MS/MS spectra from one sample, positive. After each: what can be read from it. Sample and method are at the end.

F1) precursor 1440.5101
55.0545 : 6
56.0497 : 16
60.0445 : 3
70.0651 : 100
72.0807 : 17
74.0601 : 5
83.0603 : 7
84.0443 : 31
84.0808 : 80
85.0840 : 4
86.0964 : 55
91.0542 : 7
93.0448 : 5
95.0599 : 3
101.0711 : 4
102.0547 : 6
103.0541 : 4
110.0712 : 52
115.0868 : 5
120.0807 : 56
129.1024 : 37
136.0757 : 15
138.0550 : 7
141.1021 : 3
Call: Fragments with one fitting formula: 138.0550 C7H8NO2+, 136.0757 C8H10NO+, 129.1024 C6H13N2O+, 120.0807 C8H10N+, 115.0868 C5H11N2O+, 110.0712 C5H8N3+, 102.0547 C4H8NO2+, 93.0448 C5H5N2+, 91.0542 C7H7+, 86.0964 C5H12N+, 84.0808 C5H10N+, 84.0443 C4H6NO+, 83.0603 C4H7N2+, 74.0601 C3H8NO+, 72.0807 C4H10N+, 70.0651 C4H8N+, 56.0497 C3H6N+, 55.0545 C4H7+. Possible markers: 136.0757 (tyrosine immonium), 120.0807 (phenylalanine immonium), 110.0712 (histidine immonium). No confident formula. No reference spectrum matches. RT = 5.3 min

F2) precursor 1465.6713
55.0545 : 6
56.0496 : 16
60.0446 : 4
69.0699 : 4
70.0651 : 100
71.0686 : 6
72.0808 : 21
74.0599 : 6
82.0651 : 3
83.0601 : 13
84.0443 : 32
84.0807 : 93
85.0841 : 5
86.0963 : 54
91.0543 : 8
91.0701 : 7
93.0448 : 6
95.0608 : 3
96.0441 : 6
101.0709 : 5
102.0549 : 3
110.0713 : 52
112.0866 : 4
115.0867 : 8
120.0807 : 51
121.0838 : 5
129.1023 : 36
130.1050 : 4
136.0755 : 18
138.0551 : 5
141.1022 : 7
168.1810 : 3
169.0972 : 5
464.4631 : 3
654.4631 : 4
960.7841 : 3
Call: Fragments with one fitting formula: 141.1022 C7H13N2O+, 138.0551 C7H8NO2+, 136.0755 C8H10NO+, 129.1023 C6H13N2O+, 120.0807 C8H10N+, 115.0867 C5H11N2O+, 110.0713 C5H8N3+, 96.0441 C5H6NO+, 93.0448 C5H5N2+, 91.0543 C7H7+, 86.0963 C5H12N+, 84.0807 C5H10N+, 84.0443 C4H6NO+, 83.0601 C4H7N2+, 74.0599 C3H8NO+, 72.0808 C4H10N+, 70.0651 C4H8N+, 56.0496 C3H6N+, 55.0545 C4H7+. Possible markers: 136.0755 (tyrosine immonium), 120.0807 (phenylalanine immonium), 110.0713 (histidine immonium). No confident formula. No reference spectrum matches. RT = 5.2 min

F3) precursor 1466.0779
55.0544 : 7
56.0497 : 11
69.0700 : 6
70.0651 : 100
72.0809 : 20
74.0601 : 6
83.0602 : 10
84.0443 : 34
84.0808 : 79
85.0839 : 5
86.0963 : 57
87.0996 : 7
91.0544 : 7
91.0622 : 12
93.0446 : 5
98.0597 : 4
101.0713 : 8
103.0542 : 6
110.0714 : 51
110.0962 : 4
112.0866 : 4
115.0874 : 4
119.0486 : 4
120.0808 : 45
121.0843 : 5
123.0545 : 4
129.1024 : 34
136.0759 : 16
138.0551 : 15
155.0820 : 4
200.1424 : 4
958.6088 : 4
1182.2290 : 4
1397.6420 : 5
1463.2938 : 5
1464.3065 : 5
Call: Fragments with one fitting formula: 138.0551 C7H8NO2+, 136.0759 C8H10NO+, 129.1024 C6H13N2O+, 120.0808 C8H10N+, 110.0714 C5H8N3+, 103.0542 C8H7+, 101.0713 C4H9N2O+, 91.0544 C7H7+, 86.0963 C5H12N+, 84.0808 C5H10N+, 84.0443 C4H6NO+, 83.0602 C4H7N2+, 74.0601 C3H8NO+, 72.0809 C4H10N+, 70.0651 C4H8N+, 69.0700 C5H9+, 56.0497 C3H6N+, 55.0544 C4H7+. Possible markers: 136.0759 (tyrosine immonium), 120.0808 (phenylalanine immonium), 110.0714 (histidine immonium). No confident formula. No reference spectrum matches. RT = 5.3 min

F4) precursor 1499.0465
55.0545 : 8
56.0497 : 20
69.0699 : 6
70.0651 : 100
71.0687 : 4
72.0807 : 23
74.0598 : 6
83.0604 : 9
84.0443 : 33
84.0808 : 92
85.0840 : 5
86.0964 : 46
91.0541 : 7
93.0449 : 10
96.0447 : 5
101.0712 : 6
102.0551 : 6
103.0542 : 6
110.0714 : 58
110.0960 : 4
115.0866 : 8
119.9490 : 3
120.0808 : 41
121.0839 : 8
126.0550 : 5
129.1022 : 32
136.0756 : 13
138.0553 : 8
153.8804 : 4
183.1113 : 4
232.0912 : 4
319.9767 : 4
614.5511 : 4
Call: Fragments with one fitting formula: 138.0553 C7H8NO2+, 136.0756 C8H10NO+, 129.1022 C6H13N2O+, 120.0808 C8H10N+, 115.0866 C5H11N2O+, 110.0714 C5H8N3+, 103.0542 C8H7+, 102.0551 C4H8NO2+, 101.0712 C4H9N2O+, 96.0447 C5H6NO+, 93.0449 C5H5N2+, 91.0541 C7H7+, 86.0964 C5H12N+, 84.0808 C5H10N+, 84.0443 C4H6NO+, 83.0604 C4H7N2+, 74.0598 C3H8NO+, 72.0807 C4H10N+, 70.0651 C4H8N+, 69.0699 C5H9+, 56.0497 C3H6N+, 55.0545 C4H7+. Possible markers: 120.0808 (phenylalanine immonium), 110.0714 (histidine immonium), 86.0964 (leucine or isoleucine immonium). No confident formula. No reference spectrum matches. RT = 5.2 min

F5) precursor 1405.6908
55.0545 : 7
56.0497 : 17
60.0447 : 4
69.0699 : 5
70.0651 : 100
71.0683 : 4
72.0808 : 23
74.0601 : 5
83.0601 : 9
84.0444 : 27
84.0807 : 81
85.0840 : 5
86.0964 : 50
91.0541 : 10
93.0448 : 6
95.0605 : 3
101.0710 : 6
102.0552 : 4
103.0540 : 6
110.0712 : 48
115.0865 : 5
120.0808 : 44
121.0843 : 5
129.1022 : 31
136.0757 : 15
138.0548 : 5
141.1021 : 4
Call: Fragments with one fitting formula: 136.0757 C8H10NO+, 129.1022 C6H13N2O+, 120.0808 C8H10N+, 115.0865 C5H11N2O+, 110.0712 C5H8N3+, 103.0540 C8H7+, 101.0710 C4H9N2O+, 93.0448 C5H5N2+, 91.0541 C7H7+, 86.0964 C5H12N+, 84.0807 C5H10N+, 84.0444 C4H6NO+, 83.0601 C4H7N2+, 72.0808 C4H10N+, 70.0651 C4H8N+, 56.0497 C3H6N+, 55.0545 C4H7+. Possible markers: 136.0757 (tyrosine immonium), 120.0808 (phenylalanine immonium), 110.0712 (histidine immonium). No confident formula. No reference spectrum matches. RT = 5.3 min

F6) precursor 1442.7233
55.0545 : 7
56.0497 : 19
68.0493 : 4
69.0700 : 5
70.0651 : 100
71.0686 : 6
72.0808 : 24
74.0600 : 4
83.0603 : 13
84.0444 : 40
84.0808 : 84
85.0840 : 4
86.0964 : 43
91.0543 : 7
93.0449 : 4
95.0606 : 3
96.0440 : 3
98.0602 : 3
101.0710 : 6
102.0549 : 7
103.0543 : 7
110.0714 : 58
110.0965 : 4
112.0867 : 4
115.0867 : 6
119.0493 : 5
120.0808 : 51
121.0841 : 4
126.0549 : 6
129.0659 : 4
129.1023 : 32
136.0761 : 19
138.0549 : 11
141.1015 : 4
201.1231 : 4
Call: Fragments with one fitting formula: 138.0549 C7H8NO2+, 136.0761 C8H10NO+, 129.1023 C6H13N2O+, 126.0549 C6H8NO2+, 120.0808 C8H10N+, 115.0867 C5H11N2O+, 110.0714 C5H8N3+, 103.0543 C8H7+, 102.0549 C4H8NO2+, 101.0710 C4H9N2O+, 91.0543 C7H7+, 86.0964 C5H12N+, 84.0808 C5H10N+, 84.0444 C4H6NO+, 83.0603 C4H7N2+, 72.0808 C4H10N+, 70.0651 C4H8N+, 69.0700 C5H9+, 56.0497 C3H6N+, 55.0545 C4H7+. Possible markers: 136.0761 (tyrosine immonium), 120.0808 (phenylalanine immonium), 110.0714 (histidine immonium). No confident formula. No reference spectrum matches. RT = 5.3 min

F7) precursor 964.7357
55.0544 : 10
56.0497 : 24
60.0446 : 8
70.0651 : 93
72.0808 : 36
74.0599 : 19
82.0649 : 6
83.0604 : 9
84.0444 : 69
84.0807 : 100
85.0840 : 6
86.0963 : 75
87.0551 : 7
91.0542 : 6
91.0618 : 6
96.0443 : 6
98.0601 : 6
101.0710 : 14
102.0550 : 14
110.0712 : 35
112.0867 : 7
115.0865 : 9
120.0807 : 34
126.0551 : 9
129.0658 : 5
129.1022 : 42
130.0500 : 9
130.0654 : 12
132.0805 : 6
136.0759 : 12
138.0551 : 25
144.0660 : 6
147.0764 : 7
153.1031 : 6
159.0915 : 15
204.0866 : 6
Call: Fragments with one fitting formula: 159.0915 C10H11N2+, 147.0764 C5H11N2O3+, 144.0660 C6H10NO3+, 138.0551 C7H8NO2+, 136.0759 C8H10NO+, 132.0805 C9H10N+, 130.0654 C9H8N+, 130.0500 C5H8NO3+, 129.1022 C6H13N2O+, 129.0658 C5H9N2O2+, 126.0551 C6H8NO2+, 120.0807 C8H10N+, 115.0865 C5H11N2O+, 112.0867 C5H10N3+, 110.0712 C5H8N3+, 102.0550 C4H8NO2+, 101.0710 C4H9N2O+, 98.0601 C5H8NO+, 96.0443 C5H6NO+, 91.0542 C7H7+, 87.0551 C3H7N2O+, 86.0963 C5H12N+, 84.0807 C5H10N+, 84.0444 C4H6NO+, 83.0604 C4H7N2+, 82.0649 C5H8N+, 74.0599 C3H8NO+, 72.0808 C4H10N+, 70.0651 C4H8N+, 60.0446 C2H6NO+, 56.0497 C3H6N+, 55.0544 C4H7+. Possible markers: 120.0807 (phenylalanine immonium), 110.0712 (histidine immonium), 86.0963 (leucine or isoleucine immonium). No confident formula. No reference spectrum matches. RT = 5.3 min

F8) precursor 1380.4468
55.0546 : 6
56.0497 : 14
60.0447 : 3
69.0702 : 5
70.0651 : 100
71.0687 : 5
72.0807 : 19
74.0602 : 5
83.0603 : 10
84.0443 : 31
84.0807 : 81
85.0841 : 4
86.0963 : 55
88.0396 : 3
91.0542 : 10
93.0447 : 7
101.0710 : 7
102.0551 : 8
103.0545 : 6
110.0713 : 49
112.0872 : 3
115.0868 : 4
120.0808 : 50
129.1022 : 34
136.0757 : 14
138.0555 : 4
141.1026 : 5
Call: Fragments with one fitting formula: 136.0757 C8H10NO+, 129.1022 C6H13N2O+, 120.0808 C8H10N+, 110.0713 C5H8N3+, 103.0545 C8H7+, 102.0551 C4H8NO2+, 101.0710 C4H9N2O+, 93.0447 C5H5N2+, 91.0542 C7H7+, 86.0963 C5H12N+, 84.0807 C5H10N+, 84.0443 C4H6NO+, 83.0603 C4H7N2+, 72.0807 C4H10N+, 70.0651 C4H8N+, 56.0497 C3H6N+, 55.0546 C4H7+. Possible markers: 120.0808 (phenylalanine immonium), 110.0713 (histidine immonium), 86.0963 (leucine or isoleucine immonium). No confident formula. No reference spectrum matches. RT = 5.2 min

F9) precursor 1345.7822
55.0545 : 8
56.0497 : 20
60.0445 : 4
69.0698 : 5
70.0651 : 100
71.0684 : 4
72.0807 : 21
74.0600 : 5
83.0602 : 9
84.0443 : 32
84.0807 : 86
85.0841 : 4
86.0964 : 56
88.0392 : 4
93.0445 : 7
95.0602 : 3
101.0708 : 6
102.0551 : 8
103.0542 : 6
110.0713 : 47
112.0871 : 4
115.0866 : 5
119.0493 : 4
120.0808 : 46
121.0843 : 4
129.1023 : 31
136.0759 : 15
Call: Fragments with one fitting formula: 136.0759 C8H10NO+, 129.1023 C6H13N2O+, 120.0808 C8H10N+, 115.0866 C5H11N2O+, 110.0713 C5H8N3+, 103.0542 C8H7+, 102.0551 C4H8NO2+, 101.0708 C4H9N2O+, 93.0445 C5H5N2+, 86.0964 C5H12N+, 84.0807 C5H10N+, 84.0443 C4H6NO+, 83.0602 C4H7N2+, 72.0807 C4H10N+, 70.0651 C4H8N+, 69.0698 C5H9+, 56.0497 C3H6N+, 55.0545 C4H7+. Possible markers: 120.0808 (phenylalanine immonium), 110.0713 (histidine immonium), 86.0964 (leucine or isoleucine immonium). No confident formula. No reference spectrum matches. RT = 5.2 min

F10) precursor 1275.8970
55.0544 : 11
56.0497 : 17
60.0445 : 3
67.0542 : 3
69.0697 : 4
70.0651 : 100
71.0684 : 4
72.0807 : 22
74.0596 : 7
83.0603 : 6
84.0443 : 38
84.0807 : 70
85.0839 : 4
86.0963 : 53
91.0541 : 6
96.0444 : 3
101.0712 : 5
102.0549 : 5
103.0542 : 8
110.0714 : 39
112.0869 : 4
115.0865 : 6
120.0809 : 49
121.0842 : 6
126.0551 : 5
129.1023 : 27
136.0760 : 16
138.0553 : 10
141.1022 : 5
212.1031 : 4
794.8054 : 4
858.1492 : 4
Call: Fragments with one fitting formula: 141.1022 C7H13N2O+, 138.0553 C7H8NO2+, 136.0760 C8H10NO+, 129.1023 C6H13N2O+, 120.0809 C8H10N+, 115.0865 C5H11N2O+, 110.0714 C5H8N3+, 103.0542 C8H7+, 91.0541 C7H7+, 86.0963 C5H12N+, 84.0807 C5H10N+, 84.0443 C4H6NO+, 83.0603 C4H7N2+, 74.0596 C3H8NO+, 72.0807 C4H10N+, 70.0651 C4H8N+, 56.0497 C3H6N+, 55.0544 C4H7+. Possible markers: 136.0760 (tyrosine immonium), 120.0809 (phenylalanine immonium), 110.0714 (histidine immonium). No confident formula. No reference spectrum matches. RT = 5.2 min

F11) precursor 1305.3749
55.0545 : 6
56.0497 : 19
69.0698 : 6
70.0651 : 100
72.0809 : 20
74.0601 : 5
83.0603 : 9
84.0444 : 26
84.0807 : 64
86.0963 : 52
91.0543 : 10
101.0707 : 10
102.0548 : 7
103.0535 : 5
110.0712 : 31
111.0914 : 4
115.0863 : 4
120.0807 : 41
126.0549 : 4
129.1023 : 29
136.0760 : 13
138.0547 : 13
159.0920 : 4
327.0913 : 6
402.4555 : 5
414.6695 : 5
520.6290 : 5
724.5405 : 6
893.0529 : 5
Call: Fragments with one fitting formula: 138.0547 C7H8NO2+, 136.0760 C8H10NO+, 129.1023 C6H13N2O+, 120.0807 C8H10N+, 110.0712 C5H8N3+, 102.0548 C4H8NO2+, 101.0707 C4H9N2O+, 91.0543 C7H7+, 86.0963 C5H12N+, 84.0807 C5H10N+, 84.0444 C4H6NO+, 83.0603 C4H7N2+, 74.0601 C3H8NO+, 72.0809 C4H10N+, 70.0651 C4H8N+, 69.0698 C5H9+, 56.0497 C3H6N+, 55.0545 C4H7+. Possible markers: 120.0807 (phenylalanine immonium), 110.0712 (histidine immonium), 86.0963 (leucine or isoleucine immonium). No confident formula. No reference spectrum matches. RT = 5.2 min

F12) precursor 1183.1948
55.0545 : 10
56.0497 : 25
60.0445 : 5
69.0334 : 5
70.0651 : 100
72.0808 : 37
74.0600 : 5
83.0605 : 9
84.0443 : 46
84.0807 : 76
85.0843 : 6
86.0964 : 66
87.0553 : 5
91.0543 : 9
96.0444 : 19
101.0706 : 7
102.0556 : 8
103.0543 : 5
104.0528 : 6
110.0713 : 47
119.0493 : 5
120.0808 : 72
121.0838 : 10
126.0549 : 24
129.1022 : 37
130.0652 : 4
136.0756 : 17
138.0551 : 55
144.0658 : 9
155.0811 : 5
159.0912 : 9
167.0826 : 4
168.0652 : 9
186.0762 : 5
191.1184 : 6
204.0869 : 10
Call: Fragments with one fitting formula: 168.0652 C8H10NO3+, 159.0912 C10H11N2+, 144.0658 C6H10NO3+, 138.0551 C7H8NO2+, 136.0756 C8H10NO+, 129.1022 C6H13N2O+, 126.0549 C6H8NO2+, 120.0808 C8H10N+, 110.0713 C5H8N3+, 103.0543 C8H7+, 101.0706 C4H9N2O+, 96.0444 C5H6NO+, 91.0543 C7H7+, 87.0553 C3H7N2O+, 86.0964 C5H12N+, 84.0807 C5H10N+, 84.0443 C4H6NO+, 83.0605 C4H7N2+, 74.0600 C3H8NO+, 72.0808 C4H10N+, 70.0651 C4H8N+, 56.0497 C3H6N+, 55.0545 C4H7+. Possible markers: 136.0756 (tyrosine immonium), 120.0808 (phenylalanine immonium), 110.0713 (histidine immonium). No confident formula. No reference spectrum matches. RT = 5.3 min

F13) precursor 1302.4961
55.0546 : 10 (C4H7+)
56.0497 : 13 (C3H6N+)
68.0495 : 4
70.0651 : 100 (C4H8N+)
71.0684 : 4
72.0808 : 22 (C4H10N+)
73.0843 : 4
74.0602 : 6 (C3H8NO+)
83.0605 : 7 (C4H7N2+)
84.0443 : 34 (C4H6NO+)
84.0807 : 73 (C5H10N+)
85.0840 : 6
86.0963 : 52 (C5H12N+)
87.0997 : 4
88.0393 : 5 (C3H6NO2+)
91.0544 : 8 (C7H7+)
93.0444 : 10 (C5H5N2+)
95.0602 : 7 (C5H7N2+)
96.0443 : 4 (C5H6NO+)
101.0712 : 6 (C4H9N2O+)
102.0551 : 6 (C4H8NO2+)
103.0544 : 7 (C8H7+)
104.0531 : 5 (C4H10NS+)
110.0714 : 48 (C5H8N3+)
120.0809 : 57 (C8H10N+)
126.0546 : 4 (C6H8NO2+)
129.1022 : 33 (C6H13N2O+)
130.1051 : 4
136.0755 : 14 (C8H10NO+)
138.0552 : 20 (C7H8NO2+)
199.1087 : 4
293.9408 : 5
426.3479 : 4 (C27H44N3O+)
870.9091 : 5
968.6588 : 5
Call: Tentative composition C56H80N13O17S3+. (p = 0.56). RT = 5.3 min

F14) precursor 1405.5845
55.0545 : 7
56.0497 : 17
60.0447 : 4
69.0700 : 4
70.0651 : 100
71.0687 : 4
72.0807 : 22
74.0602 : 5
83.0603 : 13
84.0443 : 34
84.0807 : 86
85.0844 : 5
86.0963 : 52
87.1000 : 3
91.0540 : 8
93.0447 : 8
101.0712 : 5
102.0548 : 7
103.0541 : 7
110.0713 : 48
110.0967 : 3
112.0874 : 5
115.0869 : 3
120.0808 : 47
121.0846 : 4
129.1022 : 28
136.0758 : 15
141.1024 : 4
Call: Fragments with one fitting formula: 136.0758 C8H10NO+, 129.1022 C6H13N2O+, 120.0808 C8H10N+, 110.0713 C5H8N3+, 103.0541 C8H7+, 102.0548 C4H8NO2+, 101.0712 C4H9N2O+, 93.0447 C5H5N2+, 91.0540 C7H7+, 86.0963 C5H12N+, 84.0807 C5H10N+, 84.0443 C4H6NO+, 83.0603 C4H7N2+, 72.0807 C4H10N+, 70.0651 C4H8N+, 56.0497 C3H6N+, 55.0545 C4H7+. Possible markers: 120.0808 (phenylalanine immonium), 110.0713 (histidine immonium), 86.0963 (leucine or isoleucine immonium). No confident formula. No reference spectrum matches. RT = 5.2 min

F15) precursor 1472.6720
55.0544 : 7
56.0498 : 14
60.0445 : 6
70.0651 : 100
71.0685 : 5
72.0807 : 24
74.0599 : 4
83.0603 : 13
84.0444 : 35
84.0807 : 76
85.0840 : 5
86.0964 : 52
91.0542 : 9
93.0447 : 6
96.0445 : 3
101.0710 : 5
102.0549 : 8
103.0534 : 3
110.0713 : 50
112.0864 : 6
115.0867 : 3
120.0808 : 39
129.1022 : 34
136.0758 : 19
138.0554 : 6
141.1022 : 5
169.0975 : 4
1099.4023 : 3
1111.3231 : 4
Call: Fragments with one fitting formula: 138.0554 C7H8NO2+, 136.0758 C8H10NO+, 129.1022 C6H13N2O+, 120.0808 C8H10N+, 110.0713 C5H8N3+, 102.0549 C4H8NO2+, 101.0710 C4H9N2O+, 93.0447 C5H5N2+, 91.0542 C7H7+, 86.0964 C5H12N+, 84.0807 C5H10N+, 84.0444 C4H6NO+, 83.0603 C4H7N2+, 72.0807 C4H10N+, 70.0651 C4H8N+, 60.0445 C2H6NO+, 56.0498 C3H6N+, 55.0544 C4H7+. Possible markers: 136.0758 (tyrosine immonium), 120.0808 (phenylalanine immonium), 110.0713 (histidine immonium). No confident formula. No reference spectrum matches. RT = 5.3 min

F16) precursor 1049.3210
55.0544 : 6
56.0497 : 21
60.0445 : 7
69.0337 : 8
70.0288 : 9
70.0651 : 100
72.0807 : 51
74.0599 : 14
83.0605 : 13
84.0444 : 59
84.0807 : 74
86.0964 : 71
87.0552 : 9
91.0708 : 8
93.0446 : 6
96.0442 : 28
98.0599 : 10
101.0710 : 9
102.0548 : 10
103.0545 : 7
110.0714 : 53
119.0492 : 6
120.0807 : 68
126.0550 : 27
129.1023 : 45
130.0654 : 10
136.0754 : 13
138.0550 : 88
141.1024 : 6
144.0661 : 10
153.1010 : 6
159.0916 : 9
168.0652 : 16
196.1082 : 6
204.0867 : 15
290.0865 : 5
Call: Fragments with one fitting formula: 168.0652 C8H10NO3+, 159.0916 C10H11N2+, 141.1024 C7H13N2O+, 138.0550 C7H8NO2+, 136.0754 C8H10NO+, 130.0654 C9H8N+, 129.1023 C6H13N2O+, 126.0550 C6H8NO2+, 120.0807 C8H10N+, 110.0714 C5H8N3+, 103.0545 C8H7+, 102.0548 C4H8NO2+, 101.0710 C4H9N2O+, 98.0599 C5H8NO+, 96.0442 C5H6NO+, 93.0446 C5H5N2+, 87.0552 C3H7N2O+, 86.0964 C5H12N+, 84.0807 C5H10N+, 84.0444 C4H6NO+, 83.0605 C4H7N2+, 74.0599 C3H8NO+, 72.0807 C4H10N+, 70.0651 C4H8N+, 70.0288 C3H4NO+, 69.0337 C4H5O+, 60.0445 C2H6NO+, 56.0497 C3H6N+, 55.0544 C4H7+. Possible markers: 120.0807 (phenylalanine immonium), 110.0714 (histidine immonium), 86.0964 (leucine or isoleucine immonium). No confident formula. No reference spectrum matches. RT = 5.3 min

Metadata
Source: Mus musculus
Instrument: Q Exactive
Study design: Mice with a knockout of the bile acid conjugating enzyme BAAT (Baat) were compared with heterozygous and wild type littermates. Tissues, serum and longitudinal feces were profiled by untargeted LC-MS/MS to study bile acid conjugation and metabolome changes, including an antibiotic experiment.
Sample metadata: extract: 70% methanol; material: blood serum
Data set: BAAT knockout mouse metabolome
